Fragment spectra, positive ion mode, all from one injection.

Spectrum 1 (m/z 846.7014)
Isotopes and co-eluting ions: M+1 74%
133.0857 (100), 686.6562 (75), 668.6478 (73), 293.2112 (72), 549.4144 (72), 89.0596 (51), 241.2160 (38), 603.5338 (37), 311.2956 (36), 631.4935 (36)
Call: Ion formula C48H96NO10+; adduct and structure open. This scan alone may not settle the call. Retention time: 9.0 min. Collision energy 35.

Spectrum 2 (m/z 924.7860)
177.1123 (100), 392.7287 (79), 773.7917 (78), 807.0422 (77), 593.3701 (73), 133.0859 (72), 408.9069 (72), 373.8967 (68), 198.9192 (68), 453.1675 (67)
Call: Ion formula probably C55H106NO9+. This scan alone may not settle the call. Some main peaks are unassigned, so the spectrum may be mixed. Retention time: 9.0 min. Collision energy 35.

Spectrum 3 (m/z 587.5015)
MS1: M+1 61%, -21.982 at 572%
587.5013 (100, C36H68NaO4+ (precursor)), 89.0595 (3), 305.2452 (3, C18H34NaO2+), 133.0857 (2), 295.1633 (1), 570.4427 (1), 529.4218 (1, C32H58NaO4+ loss of C4H10), 558.8676 (1), 139.0172 (1), 89.9734 (1)
Call: Ion formula probably C36H68NaO4+. Confidence 0.71. Retention time: 9.0 min. Collision energy 35.

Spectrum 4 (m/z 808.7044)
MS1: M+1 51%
233.1535 (100, C15H21O2+), 509.3839 (40, C30H53O6+), 469.3211 (21), 603.5334 (20, C39H71O4+), 227.1279 (17, C12H19O4+), 340.2994 (16, C24H38N+), 130.0649 (12), 773.6263 (11), 491.3752 (9), 373.2719 (8, C24H37O3+)
Call: Ion formula probably C49H94NO7+. Retention time: 9.0 min. Collision energy 35.

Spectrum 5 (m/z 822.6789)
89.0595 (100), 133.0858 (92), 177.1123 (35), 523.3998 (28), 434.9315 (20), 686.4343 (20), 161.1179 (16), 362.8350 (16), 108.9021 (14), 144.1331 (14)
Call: Fragments with one fitting formula: 89.0595 C4H9O2+. Possible markers: 89.0595 (polyethylene glycol unit). No formula scored well. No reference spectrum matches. The spectrum may be mixed. Retention time: 9.1 min. Collision energy 35.

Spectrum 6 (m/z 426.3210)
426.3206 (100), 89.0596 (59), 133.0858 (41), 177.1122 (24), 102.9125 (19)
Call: Ion formula probably C24H44NO5+. Confidence 0.87. Retention time: 9.1 min. Collision energy 35.

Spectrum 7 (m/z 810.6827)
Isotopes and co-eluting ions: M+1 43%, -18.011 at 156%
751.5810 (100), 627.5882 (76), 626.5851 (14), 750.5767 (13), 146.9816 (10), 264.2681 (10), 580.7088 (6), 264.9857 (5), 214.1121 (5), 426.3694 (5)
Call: Ion formula probably C48H92NO8+. Retention time: 9.1 min. Collision energy 35.

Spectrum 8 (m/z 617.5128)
617.5127 (100, C39H69O5+ (precursor)), 89.0595 (76), 133.0860 (36), 337.2153 (29, C23H29O2+), 176.9602 (26), 365.8183 (26), 180.9802 (23)
Call: Ion formula probably C39H69O5+. This scan alone may not settle the call. Confidence 0.80. Retention time: 9.1 min. Collision energy 35.

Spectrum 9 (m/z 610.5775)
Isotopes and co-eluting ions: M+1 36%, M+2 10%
565.5667 (100), 282.2789 (95, C18H36NO+), 310.3104 (83, C20H40NO+), 265.2530 (57, C18H33O+), 355.0713 (32), 299.3051 (27), 283.2629 (26, C18H35O2+), 247.2425 (26, C18H31+), 281.2949 (25), 354.3631 (23)
Call: Ion formula C38H76NO4+; adduct and structure open. Confidence 0.93. Retention time: 9.1 min. Collision energy 35.

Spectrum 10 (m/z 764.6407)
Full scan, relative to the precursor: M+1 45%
264.2684 (100, C18H34N+), 491.3735 (85, C30H51O5+), 575.5028 (64, C37H67O4+ loss of C9H19NO3), 467.3742 (60, C28H51O5+), 746.7025 (32), 465.3576 (31, C28H49O5+), 493.3897 (29, C30H53O5+), 109.1010 (18, C8H13+), 728.6920 (16), 233.1530 (13, C15H21O2+)
Call: Tentatively the lipid HexCer 40:2;O2 (C46H87NO8, [M+H-H2O]+). This scan alone may not settle the call. Confidence 0.66. Retention time: 9.1 min. Collision energy 35.

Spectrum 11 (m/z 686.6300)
668.6185 (100, C41H82NO5+ loss of H2O), 282.2790 (43, C18H36NO+), 264.2684 (24, C18H34N+), 650.6076 (22, C41H80NO4+ loss of 2 H2O), 89.0595 (14), 133.0858 (12), 300.2898 (10, C18H38NO2+), 81.0698 (9, C6H9+), 632.5968 (9, C41H78NO3+ loss of 3 H2O), 177.1120 (8)
Call: Tentatively the lipid Cer 41:0;O5 (C41H83NO6, [M+H]+). Confidence 0.52. The spectrum may be mixed. Retention time: 9.1 min. Collision energy 35.

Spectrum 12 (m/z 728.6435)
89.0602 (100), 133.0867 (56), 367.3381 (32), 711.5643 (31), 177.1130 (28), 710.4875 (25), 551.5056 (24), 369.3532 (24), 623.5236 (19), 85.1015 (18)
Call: Ion formula probably C43H86NO7+. This scan alone may not settle the call. Retention time: 9.1 min. Collision energy 35.

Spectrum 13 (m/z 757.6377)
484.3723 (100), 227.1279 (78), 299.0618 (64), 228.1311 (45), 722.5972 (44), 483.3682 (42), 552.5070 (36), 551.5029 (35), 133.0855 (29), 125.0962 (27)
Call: Fragments with one fitting formula: 125.0962 C8H13O+. No formula scored well. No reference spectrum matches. The spectrum may be mixed. Retention time: 9.1 min. Collision energy 35.

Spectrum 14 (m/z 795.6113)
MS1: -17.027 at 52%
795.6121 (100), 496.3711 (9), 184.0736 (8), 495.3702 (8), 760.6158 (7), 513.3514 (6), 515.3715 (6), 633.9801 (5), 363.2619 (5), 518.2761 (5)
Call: No formula scored well. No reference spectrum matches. Retention time: 9.1 min. Collision energy 35.

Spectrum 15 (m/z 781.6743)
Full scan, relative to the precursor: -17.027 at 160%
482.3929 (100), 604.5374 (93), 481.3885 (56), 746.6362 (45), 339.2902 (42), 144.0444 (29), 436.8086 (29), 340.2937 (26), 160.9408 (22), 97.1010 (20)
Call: Ion formula probably C47H90NO7+. The selected precursor is its M+1 isotope peak. Retention time: 9.1 min. Collision energy 35.

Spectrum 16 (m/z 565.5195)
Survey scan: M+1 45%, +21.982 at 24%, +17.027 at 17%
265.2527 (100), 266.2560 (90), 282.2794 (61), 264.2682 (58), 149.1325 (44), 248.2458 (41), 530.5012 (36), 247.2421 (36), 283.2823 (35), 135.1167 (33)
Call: Ion formula probably C36H69O4+. Some main peaks are unassigned, so the spectrum may be mixed. Retention time: 9.1 min. Collision energy 35.

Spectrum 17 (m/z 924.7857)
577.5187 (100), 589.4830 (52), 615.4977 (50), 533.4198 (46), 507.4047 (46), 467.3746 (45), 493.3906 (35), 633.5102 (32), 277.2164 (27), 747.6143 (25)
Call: No formula scored well. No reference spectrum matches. The spectrum may be mixed. Retention time: 9.1 min. Collision energy 35.

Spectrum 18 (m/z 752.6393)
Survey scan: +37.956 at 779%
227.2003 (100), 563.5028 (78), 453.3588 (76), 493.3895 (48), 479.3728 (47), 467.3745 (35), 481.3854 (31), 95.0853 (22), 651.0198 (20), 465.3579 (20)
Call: Fragments with one fitting formula: 95.0853 C7H11+. No formula scored well. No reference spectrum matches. Retention time: 9.1 min. Collision energy 35.

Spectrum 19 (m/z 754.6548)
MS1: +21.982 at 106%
577.5177 (100, C37H69O4+ loss of C8H19NO3), 481.3889 (56, C29H53O5+), 313.2741 (48, C19H37O3+), 719.6208 (46), 455.3741 (46, C27H51O5+), 339.2899 (46, C21H39O3+), 190.2429 (22), 722.2211 (20), 441.7021 (20), 89.0596 (19)
Call: Ion formula probably C45H88NO7+. Confidence 0.57. Retention time: 9.1 min. Collision energy 35.

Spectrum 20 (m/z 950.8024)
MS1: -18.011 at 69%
533.4200 (100, C33H57O5+), 603.5346 (99, C39H71O4+), 615.4982 (76), 493.3895 (52, C30H53O5+), 773.6304 (32), 277.2167 (20, C18H29O2+), 491.3753 (19, C33H49NO2+•), 121.1010 (18, C9H13+), 633.5036 (18), 608.6258 (16, C44H80+•)
Call: Ion formula probably C57H108NO9+. Retention time: 9.1 min. Collision energy 35.

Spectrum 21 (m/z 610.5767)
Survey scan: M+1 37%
310.3107 (100, C20H40NO+), 282.2791 (93, C18H36NO+), 565.5661 (78), 354.3366 (26, C22H44NO2+), 309.3261 (26), 299.3056 (23), 355.0719 (23), 281.2949 (22), 592.5663 (20, C38H74NO3+ loss of H2O), 94.1160 (19)
Call: Probably Cer 38:1;O3, C38H75NO4, as [M+H]+. Confidence 0.86. Retention time: 9.1 min. Collision energy 35.

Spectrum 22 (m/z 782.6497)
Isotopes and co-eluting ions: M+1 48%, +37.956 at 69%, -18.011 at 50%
509.3837 (100, C30H53O6+), 227.1277 (95, C12H19O4+), 483.3684 (95, C28H51O6+), 577.5193 (74, C37H69O4+), 747.6144 (55, C46H83O7+ loss of H2O + NH3), 491.3738 (43), 125.0959 (23, C8H13O+), 97.1010 (18, C7H13+), 189.1120 (15, C9H17O4+), 107.0854 (12, C8H11+)
Call: Ion formula probably C46H88NO8+. Retention time: 9.1 min. Collision energy 35.

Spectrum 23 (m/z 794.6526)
495.3688 (100, C29H51O6+), 523.3988 (79, C31H55O6+), 575.5034 (64, C37H67O4+), 603.5358 (31, C39H71O4+ loss of C8H17NO4), 521.3881 (24), 97.1008 (24, C7H13+), 653.1057 (21), 357.3577 (20), 318.2422 (19, C20H32NO2+), 118.9193 (17)
Call: Likely formula C47H84O8 ([M+NH4]+, ion C47H88NO8+). Likely class: Glycerolipids. This scan alone may not settle the call. Confidence 0.87. Retention time: 9.1 min. Collision energy 35.

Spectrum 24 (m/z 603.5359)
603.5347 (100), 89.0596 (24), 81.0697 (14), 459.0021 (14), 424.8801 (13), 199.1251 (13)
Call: Ion formula C39H71O4+; adduct and structure open. This scan alone may not settle the call. Retention time: 9.1 min. Collision energy 35.

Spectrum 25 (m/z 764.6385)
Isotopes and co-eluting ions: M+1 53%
764.6490 (100), 465.3581 (99, C28H49O5+), 264.2686 (75, C18H34N+), 491.3733 (40, C30H51O5+), 603.5349 (37, C39H71O4+ loss of C7H15NO3), 746.7050 (30), 575.5013 (27, C37H67O4+ loss of C9H19NO3), 282.2790 (26, C18H36NO+), 410.7590 (25), 109.1012 (23, C8H13+)
Call: Ion formula C46H86NO7+; adduct and structure open. This scan alone may not settle the call. Confidence 0.92. Retention time: 9.1 min. Collision energy 35.

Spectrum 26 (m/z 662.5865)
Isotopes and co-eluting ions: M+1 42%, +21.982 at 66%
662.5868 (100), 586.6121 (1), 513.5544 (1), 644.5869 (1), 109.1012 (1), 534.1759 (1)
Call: Reads as inorganic or metal-containing ion. Confidence 0.65. Retention time: 9.1 min. Collision energy 35.

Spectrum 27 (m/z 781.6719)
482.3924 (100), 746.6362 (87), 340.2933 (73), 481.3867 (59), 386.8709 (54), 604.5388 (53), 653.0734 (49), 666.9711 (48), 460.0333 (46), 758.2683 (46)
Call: Ion formula probably C47H90NO7+. The selected precursor is its M+1 isotope peak. Retention time: 9.2 min. Collision energy 35.

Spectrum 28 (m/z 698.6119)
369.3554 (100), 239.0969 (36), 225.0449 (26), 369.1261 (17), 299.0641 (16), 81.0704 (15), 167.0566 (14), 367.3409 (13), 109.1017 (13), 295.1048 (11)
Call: Ion formula probably C45H80NO4+. This scan alone may not settle the call. Some main peaks are unassigned, so the spectrum may be mixed. The spectrum may be mixed. Retention time: 9.2 min. Collision energy 35.

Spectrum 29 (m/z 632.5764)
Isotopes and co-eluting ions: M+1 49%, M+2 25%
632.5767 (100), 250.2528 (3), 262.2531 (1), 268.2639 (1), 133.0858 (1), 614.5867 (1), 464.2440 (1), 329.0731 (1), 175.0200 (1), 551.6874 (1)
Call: Candidate ion formulas, none certain: C44H74NO+, score 0.55. If C44H74NO+: main product ions: 268.2639 C17H34NO+, 262.2531 C18H32N+, 250.2528 C17H32N+. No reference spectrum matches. Retention time: 9.2 min. Collision energy 35.

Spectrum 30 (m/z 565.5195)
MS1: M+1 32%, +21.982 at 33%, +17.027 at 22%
282.2792 (100), 310.3107 (99), 265.2525 (97, C18H33O+), 165.0545 (60), 247.2422 (48, C18H31+), 283.2630 (39, C18H35O2+), 309.3266 (34), 83.0854 (31, C6H11+), 89.0597 (27), 97.1012 (26, C7H13+)
Call: Ion formula probably C36H69O4+. Confidence 0.79. Retention time: 9.2 min. Collision energy 35.

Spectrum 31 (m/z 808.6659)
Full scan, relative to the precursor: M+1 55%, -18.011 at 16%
509.3839 (100, C30H53O6+), 227.1275 (46, C12H19O4+), 773.6288 (37, C48H85O7+ loss of H2O + NH3), 603.5351 (35, C39H71O4+), 491.3733 (14, C30H51O5+), 125.0958 (14, C8H13O+), 97.1009 (10, C7H13+), 189.1118 (8, C9H17O4+), 265.2523 (7, C18H33O+), 95.0854 (5, C7H11+)
Call: Ion formula probably C48H90NO8+. Retention time: 9.2 min. Collision energy 35.

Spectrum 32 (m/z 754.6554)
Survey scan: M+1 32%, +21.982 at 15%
719.6190 (100, C45H83O6+ loss of H2O + NH3), 481.3892 (84, C29H53O5+), 313.2736 (54, C19H37O3+), 577.5191 (47, C37H69O4+ loss of C8H19NO3), 455.3737 (46, C27H51O5+), 339.2896 (40, C21H39O3+), 369.3508 (11, C27H45+), 89.0595 (10), 239.2374 (10, C16H31O+), 109.1012 (10, C8H13+)
Call: Ion formula probably C45H88NO7+. Retention time: 9.2 min. Collision energy 35.

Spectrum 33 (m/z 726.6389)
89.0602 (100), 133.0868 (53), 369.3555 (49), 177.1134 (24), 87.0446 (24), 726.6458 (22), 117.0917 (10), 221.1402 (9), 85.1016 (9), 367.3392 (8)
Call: Fragments with one fitting formula: 89.0602 C4H9O2+, 87.0446 C4H7O2+, 85.1016 C6H13+. Possible markers: 89.0602 (polyethylene glycol unit). No formula scored well. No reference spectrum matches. The spectrum may be mixed. Retention time: 9.2 min. Collision energy 35.

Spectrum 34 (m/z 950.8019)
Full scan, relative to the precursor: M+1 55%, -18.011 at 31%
493.3889 (100, C30H53O5+), 603.5347 (65, C39H71O4+), 615.4979 (49), 533.4199 (48, C33H57O5+), 633.5091 (21, C39H69O6+), 882.7029 (20), 773.6316 (14), 277.2167 (13, C18H29O2+), 95.0853 (12, C7H11+), 109.1014 (10, C8H13+)
Call: Ion formula probably C57H108NO9+. Retention time: 9.2 min. Collision energy 35.

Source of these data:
Sample origin: Homo sapiens
Instrument: Obitrap ID-X Tribrid
Run details: decomposition stage: Skeletonised; method: reversed-phase C18, positive ESI, lipidomics; material: tibial bone; clinical group: deceased body donor; time: 834 days post-mortem
Data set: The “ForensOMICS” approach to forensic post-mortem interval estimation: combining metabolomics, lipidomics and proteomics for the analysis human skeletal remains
